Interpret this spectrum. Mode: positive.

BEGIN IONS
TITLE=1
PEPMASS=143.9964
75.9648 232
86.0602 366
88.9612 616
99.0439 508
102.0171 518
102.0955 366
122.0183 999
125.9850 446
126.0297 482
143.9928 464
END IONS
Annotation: Neutral losses: H2O to 125.9850. RT 2.3 min.

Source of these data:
Organism: Homo sapiens
Mass spectrometer: maXis
Time: week 6
Method: C18 positive ESI, maXis Q-TOF
Treatment: common beauty products applied
Clinical group: healthy
Material: skin swab, Armpit
Data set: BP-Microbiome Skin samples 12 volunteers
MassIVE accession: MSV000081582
